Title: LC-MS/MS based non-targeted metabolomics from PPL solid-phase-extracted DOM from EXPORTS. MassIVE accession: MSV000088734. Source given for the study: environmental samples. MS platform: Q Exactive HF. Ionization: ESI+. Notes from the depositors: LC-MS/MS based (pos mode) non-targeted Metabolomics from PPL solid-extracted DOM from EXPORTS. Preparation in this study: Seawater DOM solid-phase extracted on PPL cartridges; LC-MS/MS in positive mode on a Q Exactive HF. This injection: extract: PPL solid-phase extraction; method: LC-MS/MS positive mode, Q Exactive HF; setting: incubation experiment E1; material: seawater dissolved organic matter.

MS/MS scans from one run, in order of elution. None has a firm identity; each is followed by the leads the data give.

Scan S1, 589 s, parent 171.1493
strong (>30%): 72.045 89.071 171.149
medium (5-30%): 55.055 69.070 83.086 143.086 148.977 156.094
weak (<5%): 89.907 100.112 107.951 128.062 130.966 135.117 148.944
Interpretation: [M+H]+ of C9H18N2O; best candidate, uncertain: 3-Cyclohexyl-1,1-dimethylurea, CN(C)C(=O)NC1CCCCC1. Estimated probability 0.54.
Structure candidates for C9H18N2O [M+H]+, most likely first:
  3-Cyclohexyl-1,1-dimethylurea, CN(C)C(=O)NC1CCCCC1 (54%)
  none of these (46%)
Annotated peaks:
  m/z 55.055 C4H7+ loss of C5H12N2O
  m/z 69.070 C5H9+ loss of C4H10N2O
  m/z 72.045 C3H6NO+ loss of C6H13N
  m/z 83.086 C6H11+ loss of C3H8N2O
  m/z 89.071 C3H9N2O+ loss of C6H10
  m/z 171.149 precursor

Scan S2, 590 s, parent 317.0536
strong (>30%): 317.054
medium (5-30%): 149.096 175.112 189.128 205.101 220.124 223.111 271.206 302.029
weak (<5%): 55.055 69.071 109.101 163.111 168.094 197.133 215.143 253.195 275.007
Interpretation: Losses from the precursor: C3H6 to 275.007. Small ions: 109.101 C8H13+, 55.055 C4H7+.

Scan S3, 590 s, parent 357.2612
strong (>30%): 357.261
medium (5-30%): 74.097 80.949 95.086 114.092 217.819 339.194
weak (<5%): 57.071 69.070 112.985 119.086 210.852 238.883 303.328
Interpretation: Ion formula C18H38NaO5+; adduct and structure open. Another ion of the same compound would help confirm this.

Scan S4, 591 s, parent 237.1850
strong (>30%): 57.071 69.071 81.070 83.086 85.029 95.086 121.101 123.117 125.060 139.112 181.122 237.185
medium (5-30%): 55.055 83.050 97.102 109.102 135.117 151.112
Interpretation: Ion C15H25O2+, likely [M+H]+ of C15H24O2; structure open. Estimated probability 0.77.
Annotated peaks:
  m/z 55.055 C4H7+ loss of C11H18O2
  m/z 57.071 C4H9+ loss of C11H16O2
  m/z 69.071 C5H9+ loss of C10H16O2
  m/z 81.070 C6H9+ loss of C9H16O2
  m/z 83.050 C5H7O+ loss of C10H18O
  m/z 83.086 C6H11+ loss of C9H14O2
  m/z 85.029 C4H5O2+ loss of C11H20
  m/z 95.086 C7H11+ loss of C8H14O2
  m/z 97.102 C7H13+ loss of C8H12O2
  m/z 109.102 C8H13+ loss of C7H12O2
  m/z 121.101 C9H13+ loss of C6H12O2
  m/z 123.117 C9H15+ loss of C6H10O2
  m/z 125.060 C7H9O2+ loss of C8H16
  m/z 135.117 C10H15+ loss of C5H10O2
  m/z 139.112 C9H15O+ loss of C6H10O
  m/z 151.112 C10H15O+ loss of C5H10O
  m/z 181.122 C11H17O2+ loss of C4H8
  m/z 237.185 precursor

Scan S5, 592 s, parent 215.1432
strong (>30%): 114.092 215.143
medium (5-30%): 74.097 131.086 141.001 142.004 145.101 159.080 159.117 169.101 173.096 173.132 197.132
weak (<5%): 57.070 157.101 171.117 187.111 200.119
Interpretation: Ion formula C15H19O+; adduct and structure open.

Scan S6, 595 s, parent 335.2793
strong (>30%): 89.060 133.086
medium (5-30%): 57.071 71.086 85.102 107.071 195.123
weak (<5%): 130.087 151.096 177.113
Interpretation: Tentatively 2-[2-[2-(2-decoxyethoxy)ethoxy]ethoxy]ethanol, CCCCCCCCCCOCCOCCOCCOCCO or a related isomer (C18H38O5, [M+H]+). Class: Organooxygen compounds. Estimated probability 0.70.
Structure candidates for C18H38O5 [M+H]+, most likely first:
  2-[2-[2-(2-decoxyethoxy)ethoxy]ethoxy]ethanol, CCCCCCCCCCOCCOCCOCCOCCO (70%)
  none of these (30%)
Annotated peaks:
  m/z 57.071 C4H9+
  m/z 71.086 C5H11+
  m/z 85.102 C6H13+
  m/z 107.071 C4H11O3+
  m/z 151.096 C6H15O4+ loss of C12H24O
  m/z 195.123 C8H19O5+ loss of C10H20

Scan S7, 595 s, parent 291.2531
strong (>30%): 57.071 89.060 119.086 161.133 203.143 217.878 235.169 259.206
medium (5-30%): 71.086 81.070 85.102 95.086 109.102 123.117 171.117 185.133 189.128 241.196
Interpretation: Ion formula C16H35O4+; adduct and structure open.

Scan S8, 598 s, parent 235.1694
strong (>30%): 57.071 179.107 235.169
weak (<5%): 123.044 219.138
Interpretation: [M+H]+ of C15H22O2, probably 3,5-Ditert-butyl-4-hydroxybenzaldehyde, CC(C)(C)c1cc(C=O)cc(C(C)(C)C)c1O. Estimated probability 0.88.
Structure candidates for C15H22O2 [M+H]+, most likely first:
  3,5-Ditert-butyl-4-hydroxybenzaldehyde, CC(C)(C)c1cc(C=O)cc(C(C)(C)C)c1O (88%)
  3,5-Di-tert-butylsalicylaldehyde, CC(C)(C)c1cc(C=O)c(O)c(C(C)(C)C)c1 (6%)
  none of these (6%)
Annotated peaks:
  m/z 57.071 C4H9+ loss of C11H14O2
  m/z 123.044 C7H7O2+ loss of C8H16
  m/z 179.107 C11H15O2+ loss of C4H8
  m/z 235.169 precursor

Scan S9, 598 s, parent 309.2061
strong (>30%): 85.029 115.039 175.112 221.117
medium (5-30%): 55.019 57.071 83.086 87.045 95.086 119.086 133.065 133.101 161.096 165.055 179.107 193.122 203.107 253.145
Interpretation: Ion C18H29O4+, likely [M+H]+ of C18H28O4; structure open. Estimated probability 0.82.
Annotated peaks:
  m/z 55.019 C3H3O+
  m/z 57.071 C4H9+
  m/z 83.086 C6H11+
  m/z 85.029 C4H5O2+
  m/z 87.045 C4H7O2+
  m/z 95.086 C7H11+
  m/z 115.039 C5H7O3+ loss of C13H22O
  m/z 119.086 C9H11+ loss of C9H18O4
  m/z 133.065 C9H9O+ loss of C9H20O3
  m/z 133.101 C10H13+ loss of C8H16O4
  m/z 161.096 C11H13O+ loss of C7H16O3
  m/z 165.055 C9H9O3+ loss of C9H20O
  m/z 175.112 C12H15O+ loss of C6H14O3
  m/z 179.107 C11H15O2+ loss of C7H14O2
  m/z 193.122 C12H17O2+ loss of C6H12O2
  m/z 221.117 C13H17O3+ loss of C5H12O
  m/z 253.145 C14H21O4+ loss of C4H8

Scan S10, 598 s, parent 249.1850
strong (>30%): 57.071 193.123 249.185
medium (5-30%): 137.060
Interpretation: [M+H]+ of C16H24O2, probably 3',5'-Bis(tert-butyl)-4'-hydroxyacetophenone, CC(=O)c1cc(C(C)(C)C)c(O)c(C(C)(C)C)c1. Estimated probability 0.76.
Structure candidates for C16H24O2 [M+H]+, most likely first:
  3',5'-Bis(tert-butyl)-4'-hydroxyacetophenone, CC(=O)c1cc(C(C)(C)C)c(O)c(C(C)(C)C)c1 (76%)
  1-(3,5-ditert-butyl-2-hydroxyphenyl)ethanone, CC(=O)c1cc(C(C)(C)C)cc(C(C)(C)C)c1O (3%)
  7-tert-butyl-2,2,8-trimethyl-3,4-dihydrochromen-6-ol, Cc1c2c(cc(O)c1C(C)(C)C)CCC(C)(C)O2 (3%)
  none of these (18%)
Annotated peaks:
  m/z 57.071 C4H9+ loss of C12H16O2
  m/z 137.060 C8H9O2+ loss of C8H16
  m/z 193.123 C12H17O2+ loss of C4H8
  m/z 249.185 precursor

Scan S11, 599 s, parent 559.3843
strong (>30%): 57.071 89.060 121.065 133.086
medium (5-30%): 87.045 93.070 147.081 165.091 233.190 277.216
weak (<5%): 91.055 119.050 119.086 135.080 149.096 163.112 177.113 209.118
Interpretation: [M+H]+ of C30H54O9, probably Anapoe-X-114, CC(C)(C)CC(C)(C)c1ccc(OCCOCCOCCOCCOCCOCCOCCOCCO)cc1. Class: Benzene and substituted derivatives. Estimated probability 0.70.
Structure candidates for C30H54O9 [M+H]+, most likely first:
  Anapoe-X-114, CC(C)(C)CC(C)(C)c1ccc(OCCOCCOCCOCCOCCOCCOCCOCCO)cc1 (70%)
  none of these (30%)
Annotated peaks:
  m/z 57.071 C4H9+
  m/z 87.045 C4H7O2+
  m/z 89.060 C4H9O2+
  m/z 93.070 C7H9+
  m/z 121.065 C8H9O+
  m/z 133.086 C6H13O3+
  m/z 147.081 C10H11O+
  m/z 149.096 C10H13O+
  m/z 165.091 C10H13O2+
  m/z 177.113 C8H17O4+
  m/z 233.190 C16H25O+
  m/z 277.216 C18H29O2+

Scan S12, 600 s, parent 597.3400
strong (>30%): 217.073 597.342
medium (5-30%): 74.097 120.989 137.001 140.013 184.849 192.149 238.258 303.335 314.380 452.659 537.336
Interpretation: Ion formula C30H54KO9+; adduct and structure open. Another ion of the same compound would help confirm this.

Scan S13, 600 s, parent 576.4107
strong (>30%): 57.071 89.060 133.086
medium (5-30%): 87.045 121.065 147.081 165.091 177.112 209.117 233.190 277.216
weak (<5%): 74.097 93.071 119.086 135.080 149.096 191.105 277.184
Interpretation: [M+NH4]+ of C30H54O9; best candidate, uncertain: Anapoe-X-114, CC(C)(C)CC(C)(C)c1ccc(OCCOCCOCCOCCOCCOCCOCCOCCO)cc1. Estimated probability 0.53.
Structure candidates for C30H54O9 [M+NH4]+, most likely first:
  Anapoe-X-114, CC(C)(C)CC(C)(C)c1ccc(OCCOCCOCCOCCOCCOCCOCCOCCO)cc1 (53%)
  CCCCCCCCc1ccc(OCCOCCOCCOCCOCCOCCOCCOCCO)cc1 (11%)
  none of these (36%)
Annotated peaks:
  m/z 57.071 C4H9+
  m/z 87.045 C4H7O2+
  m/z 89.060 C4H9O2+
  m/z 121.065 C8H9O+
  m/z 133.086 C6H13O3+
  m/z 147.081 C10H11O+
  m/z 149.096 C10H13O+
  m/z 165.091 C10H13O2+
  m/z 177.112 C8H17O4+
  m/z 233.190 C16H25O+
  m/z 277.216 C18H29O2+

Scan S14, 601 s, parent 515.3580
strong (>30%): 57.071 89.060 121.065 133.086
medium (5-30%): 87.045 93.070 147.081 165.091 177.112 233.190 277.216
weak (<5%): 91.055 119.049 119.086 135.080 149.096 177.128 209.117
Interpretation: [M+H]+ of C28H50O8, probably CC(C)(C)CC(C)(C)c1ccc(OCCOCCOCCOCCOCCOCCOCCO)cc1. Estimated probability 0.72.
Structure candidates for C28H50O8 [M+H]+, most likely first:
  CC(C)(C)CC(C)(C)c1ccc(OCCOCCOCCOCCOCCOCCOCCO)cc1 (72%)
  none of these (28%)
Annotated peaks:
  m/z 57.071 C4H9+
  m/z 87.045 C4H7O2+
  m/z 93.070 C7H9+
  m/z 121.065 C8H9O+
  m/z 147.081 C10H11O+
  m/z 149.096 C10H13O+
  m/z 165.091 C10H13O2+
  m/z 209.117 C12H17O3+
  m/z 233.190 C16H25O+
  m/z 277.216 C18H29O2+

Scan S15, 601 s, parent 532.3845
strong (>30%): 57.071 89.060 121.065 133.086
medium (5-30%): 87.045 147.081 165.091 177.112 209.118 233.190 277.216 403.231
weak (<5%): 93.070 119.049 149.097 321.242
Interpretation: [M+NH4]+ of C28H50O8, probably CC(C)(C)CC(C)(C)c1ccc(OCCOCCOCCOCCOCCOCCOCCO)cc1. Estimated probability 0.78.
Structure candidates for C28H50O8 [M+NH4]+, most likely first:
  CC(C)(C)CC(C)(C)c1ccc(OCCOCCOCCOCCOCCOCCOCCO)cc1 (78%)
  none of these (22%)
Annotated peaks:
  m/z 57.071 C4H9+
  m/z 87.045 C4H7O2+
  m/z 93.070 C7H9+
  m/z 121.065 C8H9O+
  m/z 147.081 C10H11O+
  m/z 149.097 C10H13O+
  m/z 165.091 C10H13O2+
  m/z 209.118 C12H17O3+
  m/z 233.190 C16H25O+
  m/z 277.216 C18H29O2+
